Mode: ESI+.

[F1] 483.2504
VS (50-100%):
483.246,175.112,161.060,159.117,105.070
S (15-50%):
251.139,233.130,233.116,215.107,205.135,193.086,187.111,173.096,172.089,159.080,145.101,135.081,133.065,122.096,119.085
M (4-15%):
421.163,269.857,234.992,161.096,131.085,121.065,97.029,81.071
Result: Low-mass fragments fit 159.117 C12H15+, 159.080 C11H11O+, 145.101 C11H13+, 135.081 C9H11O+, 131.085 C10H11+, 122.096 C8H12N+, 121.065 C8H9O+, 119.085 C9H11+, 105.070 C8H9+, 97.029 C5H5O2+, 81.071 C6H9+. Collision energy 27.5.

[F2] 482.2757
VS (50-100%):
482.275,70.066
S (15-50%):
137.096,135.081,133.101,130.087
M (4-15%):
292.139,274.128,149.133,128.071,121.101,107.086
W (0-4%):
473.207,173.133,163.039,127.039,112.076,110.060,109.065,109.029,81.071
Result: Ion formula probably C25H40NO8+. Collision energy 27.5.
Fragment ions: 482.275 precursor; 292.139 C12H22NO7+; 163.039 C9H7O3+; 149.133 C11H17+; 137.096 C9H13O+; 135.081 C9H11O+; 133.101 C10H13+; 130.087 C6H12NO2+; 128.071 C6H10NO2+; 127.039 C6H7O3+; 121.101 C9H13+; 107.086 C8H11+; 70.066 C4H8N+

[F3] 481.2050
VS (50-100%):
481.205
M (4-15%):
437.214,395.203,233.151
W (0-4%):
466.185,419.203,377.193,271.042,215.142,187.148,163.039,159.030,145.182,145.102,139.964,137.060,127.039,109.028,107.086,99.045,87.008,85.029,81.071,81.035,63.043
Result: C22H34NaO10+; most likely C22H34O10 as [M+Na]+. No structure assigned. Collision energy 27.5.
Fragment ions: 481.205 precursor; 437.214 C21H34NaO8+ loss of CO2; 271.042 C9H12NaO8+; 233.151 C13H22NaO2+; 187.148 C14H19+; 163.039 C9H7O3+; 159.030 C6H7O5+; 145.102 C11H13+; 137.060 C8H9O2+; 127.039 C6H7O3+; 109.028 C6H5O2+; 107.086 C8H11+; 99.045 C5H7O2+; 87.008 C3H3O3+; 85.029 C4H5O2+; 81.071 C6H9+; 81.035 C5H5O+; 63.043 C2H7O2+
Structure candidates for C22H34O10 [M+Na]+, most likely first: 35% CC1=CC(=O)CC(C)(C)C1CCC(C)OC1OC(COC(=O)CC(=O)O)C(O)C(O)C1O; 65% other

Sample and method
Organism listed for the study: Selaginella moellendorffii
MS platform: Q Exactive
Dataset: Reference metabolome of Selaginella moellendorffii, several tissues, redundant spectra removed
